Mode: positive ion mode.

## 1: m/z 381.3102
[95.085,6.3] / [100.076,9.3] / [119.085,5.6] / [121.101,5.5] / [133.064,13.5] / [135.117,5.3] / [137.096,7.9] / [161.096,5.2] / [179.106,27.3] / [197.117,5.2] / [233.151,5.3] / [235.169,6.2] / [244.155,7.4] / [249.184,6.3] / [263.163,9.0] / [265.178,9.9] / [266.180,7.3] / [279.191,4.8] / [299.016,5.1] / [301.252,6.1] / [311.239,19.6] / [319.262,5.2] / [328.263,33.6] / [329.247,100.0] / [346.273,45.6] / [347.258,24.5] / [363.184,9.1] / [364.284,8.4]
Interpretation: Precursor loses H2O + NH3 to 346.273. Candidate ion formulas, none certain: C22H41N2O3+ (56% of fragment height). The first would be C22H40N2O3 as [M+H]+. Assuming C22H41N2O3+: fragments: 364.284 C22H38NO3+, 346.273 C22H36NO2+, 328.263 C22H34NO+, 319.262 C21H35O2+, 301.252 C21H33O+, 249.184 C16H25O2+, 235.169 C15H23O2+, 197.117 C11H17O3+, 179.106 C11H15O2+, 161.096 C11H13O+, 137.096 C9H13O+, 135.117 C10H15+, 133.064 C9H9O+, 121.101 C9H13+, 119.085 C9H11+, 100.076 C5H10NO+, 95.085 C7H11+. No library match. Eluted at 586 s.

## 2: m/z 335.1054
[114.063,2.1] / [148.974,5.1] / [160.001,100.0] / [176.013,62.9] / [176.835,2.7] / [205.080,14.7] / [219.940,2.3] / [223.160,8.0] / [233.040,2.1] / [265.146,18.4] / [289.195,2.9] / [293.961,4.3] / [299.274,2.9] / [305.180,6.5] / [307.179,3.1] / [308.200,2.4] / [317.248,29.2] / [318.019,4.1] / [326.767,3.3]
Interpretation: The ion is C16H19N2O4S+. This scan alone may not settle the call. Much of the strong signal is not assigned to this ion. Eluted at 309 s.

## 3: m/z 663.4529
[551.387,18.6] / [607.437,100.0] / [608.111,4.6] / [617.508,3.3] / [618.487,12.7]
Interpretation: Best ion formula, uncertain: C42H64O4P+. This scan alone may not settle the call. Much of the strong signal is not assigned to this ion. Eluted at 931 s.

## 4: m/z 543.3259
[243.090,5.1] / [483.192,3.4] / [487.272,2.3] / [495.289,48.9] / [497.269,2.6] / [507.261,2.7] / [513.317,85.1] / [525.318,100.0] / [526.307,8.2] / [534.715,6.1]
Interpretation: Precursor loses H2O to 525.318, CH2O to 513.317. No confident formula. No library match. Eluted at 767 s.

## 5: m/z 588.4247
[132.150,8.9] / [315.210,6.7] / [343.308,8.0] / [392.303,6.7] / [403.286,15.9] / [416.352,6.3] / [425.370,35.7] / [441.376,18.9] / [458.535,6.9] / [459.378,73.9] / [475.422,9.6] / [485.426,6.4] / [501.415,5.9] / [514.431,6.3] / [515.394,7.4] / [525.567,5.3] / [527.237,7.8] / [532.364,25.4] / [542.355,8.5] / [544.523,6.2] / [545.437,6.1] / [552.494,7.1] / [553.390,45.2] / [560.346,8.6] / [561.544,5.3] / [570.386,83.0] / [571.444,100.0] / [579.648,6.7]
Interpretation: Precursor loses H2O + NH3 to 553.390, C4H8 to 532.364. Small ions: 132.150 C6H18N3+. No confident formula. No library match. Eluted at 1332 s.

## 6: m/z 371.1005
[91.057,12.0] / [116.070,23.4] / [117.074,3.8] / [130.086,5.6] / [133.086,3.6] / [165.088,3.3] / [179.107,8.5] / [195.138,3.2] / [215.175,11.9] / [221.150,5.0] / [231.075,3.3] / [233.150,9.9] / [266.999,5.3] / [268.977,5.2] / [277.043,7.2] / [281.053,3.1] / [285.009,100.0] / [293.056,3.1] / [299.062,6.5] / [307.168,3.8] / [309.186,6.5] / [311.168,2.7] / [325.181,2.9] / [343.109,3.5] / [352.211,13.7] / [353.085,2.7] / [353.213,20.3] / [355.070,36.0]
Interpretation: Small ions: 130.086 C6H12NO2+, 116.070 C5H10NO2+. No confident formula. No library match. Eluted at 519 s.

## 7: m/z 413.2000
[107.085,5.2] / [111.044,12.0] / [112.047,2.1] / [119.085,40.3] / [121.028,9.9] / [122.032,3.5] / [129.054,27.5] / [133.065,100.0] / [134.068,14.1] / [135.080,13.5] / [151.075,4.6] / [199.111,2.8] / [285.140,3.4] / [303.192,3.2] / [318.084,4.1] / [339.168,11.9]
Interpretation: Small ions: 119.085 C9H11+, 111.044 C6H7O2+, 107.085 C8H11+. No confident formula. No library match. Eluted at 678 s.

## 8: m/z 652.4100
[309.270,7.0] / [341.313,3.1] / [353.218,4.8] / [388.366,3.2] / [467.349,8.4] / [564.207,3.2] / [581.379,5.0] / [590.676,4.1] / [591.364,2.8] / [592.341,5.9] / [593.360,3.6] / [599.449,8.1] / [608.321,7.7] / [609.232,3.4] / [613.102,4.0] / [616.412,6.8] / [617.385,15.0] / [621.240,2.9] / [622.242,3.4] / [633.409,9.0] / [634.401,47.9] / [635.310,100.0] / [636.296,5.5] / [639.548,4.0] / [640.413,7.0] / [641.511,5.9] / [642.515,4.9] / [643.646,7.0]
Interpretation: Best ion formula, uncertain: C28H62NO15+. This scan alone may not settle the call. Much of the strong signal is not assigned to this ion. Eluted at 37 s.

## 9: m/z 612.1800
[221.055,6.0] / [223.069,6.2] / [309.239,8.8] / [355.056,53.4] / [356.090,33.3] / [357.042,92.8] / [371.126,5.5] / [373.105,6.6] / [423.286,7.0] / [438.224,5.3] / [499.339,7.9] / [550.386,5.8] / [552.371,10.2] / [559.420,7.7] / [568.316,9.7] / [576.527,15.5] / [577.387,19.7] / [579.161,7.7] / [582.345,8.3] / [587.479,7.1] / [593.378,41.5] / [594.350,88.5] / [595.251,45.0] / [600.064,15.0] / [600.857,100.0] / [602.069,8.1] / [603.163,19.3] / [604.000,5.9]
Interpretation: Reads as siloxane background ion. This scan alone may not settle the call. Estimated probability 0.77. Eluted at 36 s.

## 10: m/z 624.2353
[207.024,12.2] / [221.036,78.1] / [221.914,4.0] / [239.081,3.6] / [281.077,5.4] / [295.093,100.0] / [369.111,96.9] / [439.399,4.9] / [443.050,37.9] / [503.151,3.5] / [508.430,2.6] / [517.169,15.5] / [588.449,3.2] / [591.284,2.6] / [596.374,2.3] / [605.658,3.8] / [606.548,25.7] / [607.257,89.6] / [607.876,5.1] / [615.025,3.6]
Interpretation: Reads as siloxane background ion. This scan alone may not settle the call. Estimated probability 0.93. Eluted at 149 s.

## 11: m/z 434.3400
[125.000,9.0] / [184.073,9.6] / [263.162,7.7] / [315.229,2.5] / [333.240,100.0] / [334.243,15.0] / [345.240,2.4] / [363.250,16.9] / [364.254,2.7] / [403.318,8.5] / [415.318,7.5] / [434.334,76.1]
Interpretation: Best ion formula, uncertain: C23H49NO4P+. This scan alone may not settle the call. Eluted at 1130 s.

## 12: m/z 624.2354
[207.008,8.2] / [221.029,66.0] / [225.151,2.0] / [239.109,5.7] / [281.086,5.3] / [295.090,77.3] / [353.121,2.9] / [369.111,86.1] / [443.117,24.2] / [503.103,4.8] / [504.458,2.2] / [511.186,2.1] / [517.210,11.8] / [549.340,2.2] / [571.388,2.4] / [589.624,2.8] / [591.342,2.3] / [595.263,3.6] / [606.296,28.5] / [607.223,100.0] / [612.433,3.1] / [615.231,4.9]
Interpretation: Reads as siloxane background ion. This scan alone may not settle the call. Estimated probability 0.93. Eluted at 282 s.

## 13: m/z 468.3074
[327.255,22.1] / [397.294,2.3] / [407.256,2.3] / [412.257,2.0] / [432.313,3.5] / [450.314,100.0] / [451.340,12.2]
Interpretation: The ion is C22H47NO7P+. This scan alone may not settle the call. Much of the strong signal is not assigned to this ion. Eluted at 1213 s.

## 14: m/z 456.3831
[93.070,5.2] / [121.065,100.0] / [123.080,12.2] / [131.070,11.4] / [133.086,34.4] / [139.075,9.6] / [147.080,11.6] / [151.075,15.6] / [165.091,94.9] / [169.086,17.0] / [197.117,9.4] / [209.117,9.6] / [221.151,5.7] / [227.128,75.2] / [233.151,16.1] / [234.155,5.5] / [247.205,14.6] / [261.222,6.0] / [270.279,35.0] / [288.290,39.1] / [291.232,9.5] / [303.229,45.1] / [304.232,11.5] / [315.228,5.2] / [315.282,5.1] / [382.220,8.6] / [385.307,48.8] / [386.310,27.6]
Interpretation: Small ions: 133.086 C6H13O3+, 123.080 C8H11O+, 121.065 C8H9O+, 93.070 C7H9+. No confident formula. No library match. Eluted at 1054 s.

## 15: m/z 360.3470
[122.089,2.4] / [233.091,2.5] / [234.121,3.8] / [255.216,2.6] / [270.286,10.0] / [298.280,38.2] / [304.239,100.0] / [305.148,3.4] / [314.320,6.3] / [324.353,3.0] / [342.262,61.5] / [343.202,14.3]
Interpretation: Best ion formula, uncertain: C21H46NO3+. This scan alone may not settle the call. Much of the strong signal is not assigned to this ion. Eluted at 1246 s.

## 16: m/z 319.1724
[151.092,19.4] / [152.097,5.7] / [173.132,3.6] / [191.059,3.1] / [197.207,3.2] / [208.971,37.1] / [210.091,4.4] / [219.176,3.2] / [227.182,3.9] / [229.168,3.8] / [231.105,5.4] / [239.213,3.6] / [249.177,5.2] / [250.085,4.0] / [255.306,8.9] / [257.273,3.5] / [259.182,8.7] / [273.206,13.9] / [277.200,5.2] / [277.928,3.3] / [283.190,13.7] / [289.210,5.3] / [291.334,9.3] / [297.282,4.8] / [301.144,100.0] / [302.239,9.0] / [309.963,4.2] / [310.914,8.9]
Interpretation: Best ion formula, uncertain: C13H28NaO7+. Another ion of the same compound would help confirm this. Much of the strong signal is not assigned to this ion. Eluted at 250 s.

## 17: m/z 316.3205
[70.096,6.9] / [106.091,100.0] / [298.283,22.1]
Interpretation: Best ion formula, uncertain: C19H42NO2+. Eluted at 1125 s.

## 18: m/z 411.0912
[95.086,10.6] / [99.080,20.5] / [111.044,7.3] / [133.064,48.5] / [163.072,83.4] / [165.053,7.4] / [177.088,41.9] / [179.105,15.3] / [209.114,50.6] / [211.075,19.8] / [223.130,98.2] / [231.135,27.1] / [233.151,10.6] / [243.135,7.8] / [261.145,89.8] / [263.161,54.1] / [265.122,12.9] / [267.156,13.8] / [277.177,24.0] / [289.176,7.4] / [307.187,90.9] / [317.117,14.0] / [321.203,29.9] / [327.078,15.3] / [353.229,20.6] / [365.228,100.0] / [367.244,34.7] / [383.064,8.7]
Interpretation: Small ions: 111.044 C6H7O2+, 99.080 C6H11O+, 95.086 C7H11+. No confident formula. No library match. Eluted at 460 s.

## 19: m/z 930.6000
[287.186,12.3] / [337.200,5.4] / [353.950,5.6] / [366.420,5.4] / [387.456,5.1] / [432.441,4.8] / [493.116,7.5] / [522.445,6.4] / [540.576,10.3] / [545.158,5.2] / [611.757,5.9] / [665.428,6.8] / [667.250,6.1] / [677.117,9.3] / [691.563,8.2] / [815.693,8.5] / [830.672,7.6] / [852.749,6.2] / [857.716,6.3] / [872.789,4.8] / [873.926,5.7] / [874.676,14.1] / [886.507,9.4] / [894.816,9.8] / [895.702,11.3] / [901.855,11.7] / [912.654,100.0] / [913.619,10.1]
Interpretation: Best ion formula, uncertain: C49H87NO13P+. What was isolated is the M+2 isotope of that ion. Eluted at 1564 s.

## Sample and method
Sample origin: Homo sapiens
Instrument: LTQ Orbitrap Velos
Preparation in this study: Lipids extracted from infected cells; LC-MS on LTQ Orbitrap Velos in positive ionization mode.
Strain: 2B4
Dose: MOI 5
Treatment: mock infection
Time: 60 h post-infection
Method: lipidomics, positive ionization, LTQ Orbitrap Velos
Material: cells
Dataset: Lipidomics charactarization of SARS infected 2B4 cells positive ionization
